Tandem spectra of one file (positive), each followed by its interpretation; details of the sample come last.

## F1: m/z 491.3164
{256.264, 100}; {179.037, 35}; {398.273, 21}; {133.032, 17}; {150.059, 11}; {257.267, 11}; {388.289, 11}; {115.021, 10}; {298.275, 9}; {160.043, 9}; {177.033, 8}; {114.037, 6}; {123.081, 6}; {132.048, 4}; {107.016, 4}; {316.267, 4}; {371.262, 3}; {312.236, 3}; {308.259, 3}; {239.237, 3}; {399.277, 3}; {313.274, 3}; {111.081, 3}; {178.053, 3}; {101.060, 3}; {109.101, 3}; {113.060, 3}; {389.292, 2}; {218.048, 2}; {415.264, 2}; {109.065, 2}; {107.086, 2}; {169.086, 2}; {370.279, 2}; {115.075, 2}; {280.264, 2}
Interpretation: Likely formula C24H46N2O6S ([M+H]+, ion C24H47N2O6S+). Likely class: Carboxylic acids and derivatives. (p = 0.88). Retention time: 7.5 min.
Possible structures for C24H46N2O6S [M+H]+ (probability): CCCCCCCCCCCCCCCC(=O)NC(CSCC(O)CO)C(=O)NCC(=O)O (in silico) (0.21) | not listed (0.79)
Peaks: 114.037 C5H8NS+ | 115.021 C5H7OS+ | 132.048 C5H10NOS+ | 133.032 C5H9O2S+ | 150.059 C5H12NO2S+ | 160.043 C6H10NO2S+ | 179.037 C6H11O4S+ | 256.264 C16H34NO+ | 298.275 C18H36NO2+ | 388.289 C21H42NO3S+ | 398.273 C22H40NO3S+ (loss of C2H7NO3)

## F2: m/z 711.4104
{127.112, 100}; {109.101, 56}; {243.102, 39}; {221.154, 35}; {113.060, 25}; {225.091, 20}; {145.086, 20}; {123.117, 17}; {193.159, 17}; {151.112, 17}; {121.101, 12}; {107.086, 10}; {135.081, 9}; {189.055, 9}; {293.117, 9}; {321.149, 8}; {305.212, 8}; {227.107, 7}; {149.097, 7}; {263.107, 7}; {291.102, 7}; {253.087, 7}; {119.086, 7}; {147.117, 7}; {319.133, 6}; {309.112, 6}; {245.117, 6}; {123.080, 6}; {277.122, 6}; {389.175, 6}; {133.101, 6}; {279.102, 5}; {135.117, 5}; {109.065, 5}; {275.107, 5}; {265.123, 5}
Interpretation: Likely formula C41H58O10 ([M+H]+, ion C41H59O10+). (p = 0.85). Retention time: 7.6 min.
Peaks: 107.086 C8H11+ | 109.065 C7H9O+ | 109.101 C8H13+ | 113.060 C6H9O2+ | 119.086 C9H11+ | 121.101 C9H13+ | 123.117 C9H15+ | 127.112 C8H15O+ | 133.101 C10H13+ | 135.081 C9H11O+ | 135.117 C10H15+ | 145.086 C7H13O3+ | 147.117 C11H15+ | 149.097 C10H13O+ | 151.112 C10H15O+ | 189.055 C11H9O3+ | 193.159 C13H21O+ | 221.154 C14H21O2+ | 225.091 C15H13O2+ | 227.107 C15H15O2+ | 243.102 C15H15O3+ | 245.117 C15H17O3+ | 253.087 C16H13O3+ | 263.107 C18H15O2+ | 265.123 C18H17O2+ | 275.107 C19H15O2+ | 277.122 C19H17O2+ | 279.102 C18H15O3+ | 291.102 C19H15O3+ | 293.117 C19H17O3+ | 305.212 C19H29O3+ | 309.112 C19H17O4+ | 319.133 C21H19O3+ | 321.149 C21H21O3+ | 389.175 C25H25O4+

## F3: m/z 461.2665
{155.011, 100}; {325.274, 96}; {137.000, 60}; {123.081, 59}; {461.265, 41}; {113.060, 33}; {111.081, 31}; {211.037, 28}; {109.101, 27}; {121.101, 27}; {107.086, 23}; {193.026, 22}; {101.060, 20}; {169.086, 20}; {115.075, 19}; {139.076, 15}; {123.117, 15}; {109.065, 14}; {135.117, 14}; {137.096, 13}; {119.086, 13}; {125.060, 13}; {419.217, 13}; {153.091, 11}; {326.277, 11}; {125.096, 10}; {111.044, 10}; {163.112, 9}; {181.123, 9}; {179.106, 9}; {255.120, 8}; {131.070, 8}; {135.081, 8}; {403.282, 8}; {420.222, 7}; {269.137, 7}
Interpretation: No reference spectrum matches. Formula candidates: C23H42O7P+ (100% of fragment height). If right, neutral C23H41O7P, [M+H]+. Under C23H42O7P+: assigned ions: 325.274 C20H37O3+, 211.037 C6H12O6P+, 193.026 C6H10O5P+, 181.123 C11H17O2+, 179.106 C11H15O2+, 169.086 C9H13O3+, 163.112 C11H15O+, 155.011 C3H8O5P+, 153.091 C9H13O2+, 139.076 C8H11O2+, 137.096 C9H13O+, 137.000 C3H6O4P+, 135.117 C10H15+, 135.081 C9H11O+, 131.070 C6H11O3+, 125.096 C8H13O+, 125.060 C7H9O2+, 123.117 C9H15+, 121.101 C9H13+, 119.086 C9H11+, 115.075 C6H11O2+, 113.060 C6H9O2+, 111.081 C7H11O+, 111.044 C6H7O2+, 109.101 C8H13+, 109.065 C7H9O+, 107.086 C8H11+, 101.060 C5H9O2+. Retention time: 7.4 min.

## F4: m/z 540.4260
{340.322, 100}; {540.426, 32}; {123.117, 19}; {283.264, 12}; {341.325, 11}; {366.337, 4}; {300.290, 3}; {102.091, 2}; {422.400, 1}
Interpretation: Likely formula C31H57NO6 ([M+H]+, ion C31H58NO6+). Likely class: Fatty Acyls. (p = 0.81). Retention time: 7.6 min.
Possible structures for C31H57NO6 [M+H]+ (probability): CCCCCCCCCCCCCCCC(=O)OCCN1C(C)(C)CC(OC(=O)CCC(=O)O)CC1(C)C (in silico) (0.23) | not listed (0.77)
Peaks: 123.117 C9H15+ | 283.264 C18H35O2+ | 340.322 C21H42NO2+ | 540.426 C31H58NO6+ (precursor)

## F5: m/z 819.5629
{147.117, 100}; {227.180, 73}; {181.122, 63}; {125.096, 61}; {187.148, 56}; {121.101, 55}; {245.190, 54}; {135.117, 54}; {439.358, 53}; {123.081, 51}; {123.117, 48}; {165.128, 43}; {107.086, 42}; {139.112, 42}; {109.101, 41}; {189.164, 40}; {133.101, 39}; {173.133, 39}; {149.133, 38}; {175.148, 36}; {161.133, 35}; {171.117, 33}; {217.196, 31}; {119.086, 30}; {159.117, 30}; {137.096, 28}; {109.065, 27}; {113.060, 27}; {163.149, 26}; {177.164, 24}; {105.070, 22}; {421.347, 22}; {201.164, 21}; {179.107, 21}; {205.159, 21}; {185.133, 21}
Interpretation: Likely formula C47H78O11 ([M+H]+, ion C47H79O11+). Likely class: Macrolides and analogues. (p = 0.73). Retention time: 7.4 min.
Possible structures for C47H78O11 [M+H]+ (probability): CCC1C=CC=CCC(C)C(O)C(C)(O)C(=O)C(C)C(O)C(C)C(=O)C(C)C(O)C(C)C=C(C)C(=O)OC2C(C)C(CC1)OC1(CCC(C)C(CC(C)O)O1)C2CC (0.38) | not listed (0.62)
Peaks: 105.070 C8H9+ | 107.086 C8H11+ | 109.065 C7H9O+ | 109.101 C8H13+ | 113.060 C6H9O2+ | 119.086 C9H11+ | 121.101 C9H13+ | 123.117 C9H15+ | 125.096 C8H13O+ | 133.101 C10H13+ | 135.117 C10H15+ | 137.096 C9H13O+ | 139.112 C9H15O+ | 147.117 C11H15+ | 149.133 C11H17+ | 159.117 C12H15+ | 161.133 C12H17+ | 163.149 C12H19+ | 165.128 C11H17O+ | 171.117 C13H15+ | 173.133 C13H17+ | 175.148 C13H19+ | 177.164 C13H21+ | 179.107 C11H15O2+ | 181.122 C11H17O2+ | 185.133 C14H17+ | 187.148 C14H19+ | 189.164 C14H21+ | 201.164 C15H21+ | 205.159 C14H21O+ | 217.196 C16H25+ | 227.180 C17H23+ | 245.190 C17H25O+ | 421.347 C30H45O+ | 439.358 C30H47O2+

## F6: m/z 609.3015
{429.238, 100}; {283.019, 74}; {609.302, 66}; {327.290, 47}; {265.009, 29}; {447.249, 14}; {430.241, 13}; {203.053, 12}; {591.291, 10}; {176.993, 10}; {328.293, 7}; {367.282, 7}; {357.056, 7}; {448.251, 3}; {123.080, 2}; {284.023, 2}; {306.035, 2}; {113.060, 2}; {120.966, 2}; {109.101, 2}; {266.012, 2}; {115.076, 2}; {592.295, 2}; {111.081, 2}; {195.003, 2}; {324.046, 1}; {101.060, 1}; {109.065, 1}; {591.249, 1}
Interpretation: Likely formula C26H51O12P ([M+Na]+, ion C26H51NaO12P+). Likely class: Glycerophospholipids. (p = 0.99). Retention time: 7.5 min.
Peaks: 176.993 C3H7NaO5P+ | 203.053 C6H12NaO6+ | 265.009 C6H11NaO8P+ | 283.019 C6H13NaO9P+ | 327.290 C20H39O3+ | 357.056 C9H19NaO11P+ | 367.282 C20H40NaO4+ | 429.238 C20H39NaO6P+ | 447.249 C20H41NaO7P+ | 591.291 C26H49NaO11P+ (loss of H2O) | 609.302 C26H51NaO12P+ (precursor)

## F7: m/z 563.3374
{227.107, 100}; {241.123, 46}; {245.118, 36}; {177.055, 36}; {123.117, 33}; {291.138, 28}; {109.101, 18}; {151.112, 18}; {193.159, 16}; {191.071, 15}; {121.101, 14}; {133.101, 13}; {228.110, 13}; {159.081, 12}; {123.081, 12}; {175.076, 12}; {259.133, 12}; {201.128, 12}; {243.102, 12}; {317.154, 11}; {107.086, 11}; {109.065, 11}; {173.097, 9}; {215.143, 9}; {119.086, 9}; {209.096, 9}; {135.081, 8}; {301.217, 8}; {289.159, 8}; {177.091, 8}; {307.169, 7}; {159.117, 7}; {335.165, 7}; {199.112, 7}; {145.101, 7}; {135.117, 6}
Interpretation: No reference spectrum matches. Formula candidates: C35H47O6+ (96% of fragment height). Under C35H47O6+: assigned ions: 335.165 C22H23O3+, 317.154 C22H21O2+, 307.169 C21H23O2+, 301.217 C20H29O2+, 291.138 C20H19O2+, 289.159 C21H21O+, 259.133 C16H19O3+, 245.118 C15H17O3+, 243.102 C15H15O3+, 241.123 C16H17O2+, 227.107 C15H15O2+, 215.143 C15H19O+, 209.096 C15H13O+, 201.128 C14H17O+, 199.112 C14H15O+, 193.159 C13H21O+, 191.071 C11H11O3+, 177.091 C11H13O2+, 177.055 C10H9O3+, 175.076 C11H11O2+, 173.097 C12H13O+, 159.117 C12H15+, 159.081 C11H11O+, 151.112 C10H15O+, 145.101 C11H13+, 135.117 C10H15+, 135.081 C9H11O+, 133.101 C10H13+, 123.117 C9H15+, 121.101 C9H13+, 119.086 C9H11+, 109.101 C8H13+, 109.065 C7H9O+, 107.086 C8H11+. Retention time: 7.5 min.

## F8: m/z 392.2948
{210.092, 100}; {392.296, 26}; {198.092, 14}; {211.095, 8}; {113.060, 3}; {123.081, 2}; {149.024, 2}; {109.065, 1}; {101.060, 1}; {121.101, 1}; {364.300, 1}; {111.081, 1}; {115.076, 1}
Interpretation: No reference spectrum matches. Formula candidates: C27H38NO+ (71% of fragment height). If right, neutral C27H37NO, [M+H]+. Under C27H38NO+: assigned ions: 210.092 C14H12NO+, 198.092 C13H12NO+. Retention time: 7.5 min.

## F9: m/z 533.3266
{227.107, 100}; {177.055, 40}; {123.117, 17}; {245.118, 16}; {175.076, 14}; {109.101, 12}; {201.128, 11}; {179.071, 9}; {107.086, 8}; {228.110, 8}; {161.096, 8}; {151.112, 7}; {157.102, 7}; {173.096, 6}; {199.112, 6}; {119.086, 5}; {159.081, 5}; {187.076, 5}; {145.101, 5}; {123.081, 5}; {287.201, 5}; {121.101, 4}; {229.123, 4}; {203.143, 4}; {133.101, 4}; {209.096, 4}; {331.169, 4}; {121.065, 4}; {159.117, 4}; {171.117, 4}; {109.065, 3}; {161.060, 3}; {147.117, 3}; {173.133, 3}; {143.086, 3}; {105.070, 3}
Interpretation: Best ion formula, uncertain: C34H45O5+. (p = 0.56). Retention time: 7.4 min.
Peaks: 107.086 C8H11+ | 109.101 C8H13+ | 119.086 C9H11+ | 121.101 C9H13+ | 123.117 C9H15+ | 133.101 C10H13+ | 145.101 C11H13+ | 151.112 C10H15O+ | 157.102 C12H13+ | 159.081 C11H11O+ | 161.096 C11H13O+ | 173.096 C12H13O+ | 175.076 C11H11O2+ | 177.055 C10H9O3+ | 179.071 C10H11O3+ | 187.076 C12H11O2+ | 199.112 C14H15O+ | 201.128 C14H17O+ | 203.143 C14H19O+ | 209.096 C15H13O+ | 227.107 C15H15O2+ | 229.123 C15H17O2+ | 245.118 C15H17O3+ | 287.201 C19H27O2+

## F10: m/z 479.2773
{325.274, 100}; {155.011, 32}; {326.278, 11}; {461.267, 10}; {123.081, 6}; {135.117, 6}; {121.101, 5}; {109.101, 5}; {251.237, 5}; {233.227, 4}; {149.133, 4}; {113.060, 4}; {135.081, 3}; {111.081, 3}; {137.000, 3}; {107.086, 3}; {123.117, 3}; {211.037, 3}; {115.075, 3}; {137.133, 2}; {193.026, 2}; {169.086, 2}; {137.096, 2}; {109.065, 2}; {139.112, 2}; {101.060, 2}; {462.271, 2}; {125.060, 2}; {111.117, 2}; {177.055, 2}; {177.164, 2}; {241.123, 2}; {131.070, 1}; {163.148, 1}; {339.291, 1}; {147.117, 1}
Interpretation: Tentatively the lipid LPG 17:1 (C23H45O9P, [M+H-H2O]+). (p = 0.56). Retention time: 7.6 min.
Peaks: 109.101 C8H13+ | 121.101 C9H13+ | 135.117 C10H15+ | 155.011 C3H8O5P+ | 233.227 C17H29+ | 251.237 C17H31O+ | 325.274 C20H37O3+ | 461.267 C23H42O7P+ (loss of H2O)

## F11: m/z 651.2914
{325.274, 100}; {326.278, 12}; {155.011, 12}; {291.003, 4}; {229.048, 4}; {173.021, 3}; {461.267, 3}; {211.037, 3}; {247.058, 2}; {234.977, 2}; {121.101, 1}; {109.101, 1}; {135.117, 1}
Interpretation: Best ion formula, uncertain: C26H53O14P2+. (p = 0.62). Retention time: 7.5 min.
Possible structures for C26H52O14P2 [M+H]+ (probability): CCCCCCCC=CCCCCCCCC(=O)OCC(O)COP(=O)(O)OCC(O)COP(=O)(O)OCC(O)CO (in silico) (0.15) | not listed (0.85)
Peaks: 155.011 C3H8O5P+ | 325.274 C20H37O3+

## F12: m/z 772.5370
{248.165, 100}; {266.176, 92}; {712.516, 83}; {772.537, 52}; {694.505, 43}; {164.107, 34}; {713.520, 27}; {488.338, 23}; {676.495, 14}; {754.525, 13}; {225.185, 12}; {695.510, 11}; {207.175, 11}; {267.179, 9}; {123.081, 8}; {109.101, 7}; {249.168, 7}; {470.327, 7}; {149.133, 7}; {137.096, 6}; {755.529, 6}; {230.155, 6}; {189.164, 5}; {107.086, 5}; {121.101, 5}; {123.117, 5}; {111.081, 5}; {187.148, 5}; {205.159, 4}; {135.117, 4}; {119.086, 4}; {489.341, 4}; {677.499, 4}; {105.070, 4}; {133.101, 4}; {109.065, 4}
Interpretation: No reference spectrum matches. No confident formula. Mass differences fit H2O to 754.525, C2H4O2 to 712.516. Fragments with one fitting formula: 164.107 C10H14NO+, 149.133 C11H17+, 137.096 C9H13O+, 109.101 C8H13+, 107.086 C8H11+. Retention time: 7.5 min.

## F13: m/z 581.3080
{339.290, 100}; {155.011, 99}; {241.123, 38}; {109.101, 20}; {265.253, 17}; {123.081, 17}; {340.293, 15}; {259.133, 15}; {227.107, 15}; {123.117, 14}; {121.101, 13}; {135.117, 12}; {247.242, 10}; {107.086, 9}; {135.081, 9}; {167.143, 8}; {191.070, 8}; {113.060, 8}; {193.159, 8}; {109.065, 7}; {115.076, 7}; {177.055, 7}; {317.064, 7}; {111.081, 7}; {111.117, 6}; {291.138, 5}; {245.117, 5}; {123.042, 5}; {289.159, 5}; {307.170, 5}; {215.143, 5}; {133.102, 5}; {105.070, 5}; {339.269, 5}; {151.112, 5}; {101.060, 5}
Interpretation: Likely formula C29H44N2O10 ([M+H]+, ion C29H45N2O10+). Likely class: Carboxylic acids and derivatives. A better scan would help confirm this. (p = 0.87). Retention time: 7.4 min.
Peaks: 101.060 C5H9O2+ | 105.070 C8H9+ | 107.086 C8H11+ | 109.065 C7H9O+ | 109.101 C8H13+ | 111.081 C7H11O+ | 111.117 C8H15+ | 113.060 C6H9O2+ | 115.076 C6H11O2+ | 121.101 C9H13+ | 123.117 C9H15+ | 133.102 C10H13+ | 135.081 C9H11O+ | 135.117 C10H15+ | 151.112 C10H15O+ | 167.143 C11H19O+ | 177.055 C10H9O3+ | 191.070 C11H11O3+ | 193.159 C13H21O+ | 215.143 C15H19O+ | 227.107 C15H15O2+ | 241.123 C16H17O2+ | 245.117 C15H17O3+ | 247.242 C18H31+ | 259.133 C16H19O3+ | 265.253 C18H33O+ | 289.159 C21H21O+ | 291.138 C20H19O2+ | 307.170 C21H23O2+ | 339.269 C24H35O+ | 339.290 C21H39O3+

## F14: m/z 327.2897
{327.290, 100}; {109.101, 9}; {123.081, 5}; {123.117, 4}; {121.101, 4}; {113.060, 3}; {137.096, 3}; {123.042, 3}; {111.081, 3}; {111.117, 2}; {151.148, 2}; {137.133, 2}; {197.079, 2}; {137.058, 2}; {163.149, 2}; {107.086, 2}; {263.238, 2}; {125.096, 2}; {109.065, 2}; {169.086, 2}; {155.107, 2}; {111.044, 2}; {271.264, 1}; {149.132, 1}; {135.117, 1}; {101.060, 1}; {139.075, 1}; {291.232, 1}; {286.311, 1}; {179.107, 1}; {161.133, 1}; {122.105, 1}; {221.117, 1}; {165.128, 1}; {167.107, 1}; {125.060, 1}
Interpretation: Best ion formula, uncertain: C20H39O3+. (p = 0.59). Retention time: 7.5 min.
Peaks: 101.060 C5H9O2+ | 107.086 C8H11+ | 109.065 C7H9O+ | 109.101 C8H13+ | 111.044 C6H7O2+ | 111.081 C7H11O+ | 111.117 C8H15+ | 113.060 C6H9O2+ | 121.101 C9H13+ | 123.117 C9H15+ | 125.060 C7H9O2+ | 125.096 C8H13O+ | 135.117 C10H15+ | 137.096 C9H13O+ | 137.133 C10H17+ | 139.075 C8H11O2+ | 149.132 C11H17+ | 151.148 C11H19+ | 155.107 C9H15O2+ | 161.133 C12H17+ | 163.149 C12H19+ | 165.128 C11H17O+ | 167.107 C10H15O2+ | 263.238 C18H31O+ (loss of C2H8O2) | 271.264 C17H35O2+ (loss of C3H4O) | 327.290 C20H39O3+ (precursor)

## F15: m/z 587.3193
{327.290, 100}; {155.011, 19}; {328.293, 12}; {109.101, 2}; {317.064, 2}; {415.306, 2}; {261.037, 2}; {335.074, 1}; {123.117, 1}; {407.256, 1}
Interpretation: Tentatively the lipid LPI 17:0 (C26H51O12P, [M+H]+). (p = 0.60). Retention time: 7.5 min.
Peaks: 155.011 C3H8O5P+ | 327.290 C20H39O3+

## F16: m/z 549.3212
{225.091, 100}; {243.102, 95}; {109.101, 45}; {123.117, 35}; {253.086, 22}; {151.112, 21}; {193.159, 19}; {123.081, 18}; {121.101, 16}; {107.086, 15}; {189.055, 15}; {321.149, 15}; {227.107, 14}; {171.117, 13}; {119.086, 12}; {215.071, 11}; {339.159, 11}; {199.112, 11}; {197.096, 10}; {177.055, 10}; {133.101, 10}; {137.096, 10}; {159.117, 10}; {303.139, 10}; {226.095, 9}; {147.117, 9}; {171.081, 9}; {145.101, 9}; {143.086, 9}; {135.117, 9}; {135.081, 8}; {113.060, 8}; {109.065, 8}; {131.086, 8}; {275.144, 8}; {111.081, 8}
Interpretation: Likely formula C34H44O6 ([M+H]+, ion C34H45O6+). (p = 0.79). Retention time: 7.6 min.
Peaks: 107.086 C8H11+ | 109.065 C7H9O+ | 109.101 C8H13+ | 111.081 C7H11O+ | 113.060 C6H9O2+ | 119.086 C9H11+ | 121.101 C9H13+ | 123.117 C9H15+ | 131.086 C10H11+ | 133.101 C10H13+ | 135.081 C9H11O+ | 135.117 C10H15+ | 137.096 C9H13O+ | 143.086 C11H11+ | 145.101 C11H13+ | 147.117 C11H15+ | 151.112 C10H15O+ | 159.117 C12H15+ | 171.081 C12H11O+ | 171.117 C13H15+ | 177.055 C10H9O3+ | 189.055 C11H9O3+ | 193.159 C13H21O+ | 197.096 C14H13O+ | 199.112 C14H15O+ | 215.071 C13H11O3+ | 225.091 C15H13O2+ | 227.107 C15H15O2+ | 243.102 C15H15O3+ | 253.086 C16H13O3+ | 275.144 C20H19O+ | 303.139 C21H19O2+ | 321.149 C21H21O3+ | 339.159 C21H23O4+

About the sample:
Organism: Streptomyces sp.
Instrument: Q Exactive
Preparation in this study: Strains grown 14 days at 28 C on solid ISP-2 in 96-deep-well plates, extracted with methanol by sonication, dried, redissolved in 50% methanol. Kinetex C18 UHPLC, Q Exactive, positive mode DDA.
Extract: methanol
Medium: ISP-2 agar
Material: culture extract
Method: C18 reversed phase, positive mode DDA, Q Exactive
Time: 14 days
Data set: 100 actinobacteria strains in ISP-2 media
